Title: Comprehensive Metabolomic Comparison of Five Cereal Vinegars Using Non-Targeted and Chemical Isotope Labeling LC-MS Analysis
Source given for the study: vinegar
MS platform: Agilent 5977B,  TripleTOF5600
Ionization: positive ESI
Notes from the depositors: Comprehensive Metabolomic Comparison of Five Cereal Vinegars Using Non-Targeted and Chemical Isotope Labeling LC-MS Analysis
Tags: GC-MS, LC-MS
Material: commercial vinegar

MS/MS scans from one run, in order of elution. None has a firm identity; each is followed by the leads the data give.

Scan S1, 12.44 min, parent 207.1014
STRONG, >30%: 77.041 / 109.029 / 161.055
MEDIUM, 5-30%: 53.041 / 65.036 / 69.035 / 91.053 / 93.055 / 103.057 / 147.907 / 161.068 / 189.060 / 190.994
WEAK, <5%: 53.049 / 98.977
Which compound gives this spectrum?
Likely formula C12H14O3 ([M+H]+, ion C12H15O3+). Some main peaks are unassigned, so the spectrum may be mixed.

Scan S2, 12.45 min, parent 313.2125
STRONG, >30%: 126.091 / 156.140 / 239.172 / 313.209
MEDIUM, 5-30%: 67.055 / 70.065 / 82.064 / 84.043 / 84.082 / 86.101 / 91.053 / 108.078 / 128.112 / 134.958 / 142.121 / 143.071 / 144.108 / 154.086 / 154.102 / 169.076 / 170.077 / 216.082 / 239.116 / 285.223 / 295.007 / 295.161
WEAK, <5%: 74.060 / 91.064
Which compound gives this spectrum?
Small ions: 84.082 C5H10N+, 74.060 C3H8NO+, 70.065 C4H8N+, 67.055 C5H7+. Often a marker: 84.082 (lysine or pipecolate immonium); isomers are possible.

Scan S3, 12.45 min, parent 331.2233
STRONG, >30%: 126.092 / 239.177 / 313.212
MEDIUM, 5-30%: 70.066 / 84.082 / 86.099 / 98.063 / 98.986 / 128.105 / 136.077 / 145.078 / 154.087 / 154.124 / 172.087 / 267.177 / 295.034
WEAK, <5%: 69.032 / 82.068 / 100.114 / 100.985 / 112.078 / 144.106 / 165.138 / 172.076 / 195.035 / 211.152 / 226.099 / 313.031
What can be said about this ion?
Losses from the precursor: H2O to 313.212. Candidate ion formulas, none certain: C16H31N2O5+ (60% of fragment height). The first would be C16H30N2O5 as [M+H]+. Under C16H31N2O5+: assigned ions: 313.212 C16H29N2O4+, 239.177 C13H23N2O2+, 154.124 C9H16NO+, 154.087 C8H12NO2+, 136.077 C8H10NO+, 126.092 C7H12NO+, 84.082 C5H10N+, 70.066 C4H8N+.
